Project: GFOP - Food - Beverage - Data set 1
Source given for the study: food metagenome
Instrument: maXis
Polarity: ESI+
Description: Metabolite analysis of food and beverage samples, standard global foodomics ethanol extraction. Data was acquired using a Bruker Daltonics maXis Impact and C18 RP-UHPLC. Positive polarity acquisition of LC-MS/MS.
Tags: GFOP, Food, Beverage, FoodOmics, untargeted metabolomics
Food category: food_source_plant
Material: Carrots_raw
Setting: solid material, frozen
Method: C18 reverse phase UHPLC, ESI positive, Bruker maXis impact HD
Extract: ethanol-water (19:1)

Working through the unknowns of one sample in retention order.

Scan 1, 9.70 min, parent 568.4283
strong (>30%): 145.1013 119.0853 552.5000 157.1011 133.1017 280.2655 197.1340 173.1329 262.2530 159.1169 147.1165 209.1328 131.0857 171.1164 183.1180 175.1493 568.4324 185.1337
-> Low-mass fragments fit 173.1329 C13H17+, 171.1164 C13H15+, 159.1169 C12H15+, 157.1011 C12H13+, 147.1165 C11H15+, 145.1013 C11H13+, 133.1017 C10H13+, 131.0857 C10H11+, 119.0853 C9H11+.

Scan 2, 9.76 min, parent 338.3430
strong (>30%): 135.1170 [C10H15+] 338.3423 [precursor] 97.1011 [C7H13+] 83.0857 [C6H11+] 149.1329 [C11H17+] 121.1014 [C9H13+] 95.0857 [C7H11+] 114.0912 [C6H12NO+] 100.0756 [C5H10NO+] 107.0854 [C8H11+] 93.0705 [C7H9+] 109.1008 [C8H13+] 111.0801 [C7H11O+] 303.3049 [C22H39+ (loss of H2O + NH3)] 128.1061 [C7H14NO+] 125.0967 [C8H13O+] 139.1125 [C9H15O+] 111.1171 [C8H15+]
-> C22H44NO+; most likely C22H43NO as [M+H]+. No structure assigned. Class: Fatty Acyls. Confidence 0.97.

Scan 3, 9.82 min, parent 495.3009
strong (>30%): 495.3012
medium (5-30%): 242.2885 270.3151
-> Ion formula probably C33H39N2O2+. This scan alone may not settle the call.

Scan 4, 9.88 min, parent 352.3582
strong (>30%): 352.3593 [precursor]
medium (5-30%): 100.0758 [C5H10NO+] 83.0720
weak (<5%): 310.3479 [C21H44N+ (loss of C2H2O)]
-> Ion formula probably C23H46NO+. Confidence 0.51.

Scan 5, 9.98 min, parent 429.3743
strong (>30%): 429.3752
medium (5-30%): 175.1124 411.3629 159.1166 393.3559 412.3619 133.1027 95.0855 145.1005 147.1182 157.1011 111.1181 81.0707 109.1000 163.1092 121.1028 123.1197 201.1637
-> Mass differences fit H2O to 411.3629. Ranked ion formulas (unconfirmed): C29H49O2+ 0.94. Under C29H49O2+: main product ions: 411.3629 C29H47O+, 201.1637 C15H21+, 175.1124 C12H15O+, 159.1166 C12H15+, 157.1011 C12H13+, 145.1005 C11H13+, 95.0855 C7H11+, 81.0707 C6H9+.

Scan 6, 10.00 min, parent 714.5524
strong (>30%): 262.2539 [C18H32N+]
medium (5-30%): 516.4789 [C34H62NO2+] 263.2573 534.4890 [C34H64NO3+] 280.2648 [C18H34NO+] 250.2542 517.4825 696.5415 [C40H74NO8+ (loss of H2O)] 575.5051 [C37H67O4+] 535.4919 272.2591 [C16H34NO2+] 518.4929 [C34H64NO2+] 504.4794 [C33H62NO2+]
weak (<5%): 245.2272 [C18H29+] 233.2280 697.5450
-> Tentatively the lipid HexCer 34:2;O3 (C40H75NO9, [M+H]+). Confidence 0.53.

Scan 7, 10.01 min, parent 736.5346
strong (>30%): 736.5341 [precursor]
weak (<5%): 599.5034 164.0070 [C6H5NaO4+•] 597.4818
-> Probably HexCer 34:2;O3, C40H75NO9, as [M+Na]+. This ion alone may not settle the call. Confidence 0.85.

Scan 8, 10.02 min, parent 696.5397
strong (>30%): 262.2540 [C18H32N+]
medium (5-30%): 516.4792 [C34H62NO2+] 263.2564 250.2514 518.4929 [C34H64NO2+] 696.5384 [precursor] 597.4817 599.5015 [C39H67O4+ (loss of CH7NO4)] 280.2698 517.4789 [C38H61+] 272.2614 245.2288 534.4926
weak (<5%): 600.5038 504.4896 281.2662 233.2277 135.1143
-> Probably HexCer 34:3;O2, C40H73NO8, as [M+H]+. This scan alone may not settle the call. Confidence 0.74.

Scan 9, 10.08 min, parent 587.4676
strong (>30%): 587.4684 [precursor] 309.2440 335.2599
medium (5-30%): 569.4578 [C37H61O4+ (loss of H2O)] 135.1167 [C10H15+] 261.2211 [C18H29O+] 121.1015 [C9H13+] 95.0853 [C7H11+] 147.1179 495.4212 [C34H55O2+ (loss of C3H8O3)] 149.1326 [C11H17+] 570.4615 133.1010 [C10H13+] 123.1167 [C9H15+] 161.1334 [C12H17+] 173.1337 337.2748 [C21H37O3+] 310.2467
-> The ion is C37H63O5+. Class: Glycerolipids. Confidence 0.98.

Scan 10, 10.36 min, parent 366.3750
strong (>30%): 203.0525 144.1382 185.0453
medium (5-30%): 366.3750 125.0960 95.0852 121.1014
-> The ion is C24H48NO+. This scan alone may not settle the call.

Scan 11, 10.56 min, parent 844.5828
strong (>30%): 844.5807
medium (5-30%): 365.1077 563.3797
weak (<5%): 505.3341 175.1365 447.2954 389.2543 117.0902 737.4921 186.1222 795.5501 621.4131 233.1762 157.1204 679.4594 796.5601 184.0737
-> Ion formula probably C49H83NO8P+. This scan alone may not settle the call.

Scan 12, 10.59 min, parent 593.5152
strong (>30%): 313.2748 [C19H37O3+] 337.2748 [C21H37O3+]
medium (5-30%): 575.5049 [C37H67O4+ (loss of H2O)] 314.2770 338.2784 263.2374 [C18H31O+] 576.5088 245.2267 [C18H29+] 109.1010 [C8H13+]
weak (<5%): 239.2365 [C16H31O+] 95.0849 [C7H11+] 123.1178 257.2477
-> Ion formula probably C37H69O5+.

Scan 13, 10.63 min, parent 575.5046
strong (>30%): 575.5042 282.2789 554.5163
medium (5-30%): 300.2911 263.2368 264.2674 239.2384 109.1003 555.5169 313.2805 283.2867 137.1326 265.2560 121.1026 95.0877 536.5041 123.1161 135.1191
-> The ion is C37H67O4+. This scan alone may not settle the call. Much of the strong signal is not assigned to this ion.

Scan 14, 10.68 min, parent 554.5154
strong (>30%): 536.5046 [C34H66NO3+ (loss of H2O)] 298.2753 [C18H36NO2+] 280.2648 262.2544 537.5073 256.2640 [C16H34NO+]
medium (5-30%): 316.2850 [C18H38NO3+] 518.4936 [C34H64NO2+ (loss of 2 H2O)] 299.2784 554.5121 [precursor] 263.2575 281.2677 263.2390 250.2533 [C17H32N+] 519.5005 538.5113 245.2275 [C18H29+] 317.2913
-> Tentatively the lipid Cer 34:1;O3 (C34H67NO4, [M+H]+). Confidence 0.62.

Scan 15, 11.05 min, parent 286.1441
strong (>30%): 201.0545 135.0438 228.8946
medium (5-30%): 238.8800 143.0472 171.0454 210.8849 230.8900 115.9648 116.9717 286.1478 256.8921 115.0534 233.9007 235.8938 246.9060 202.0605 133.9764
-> The ion is C17H20NO3+. This scan alone may not settle the call. Much of the strong signal is not assigned to this ion.
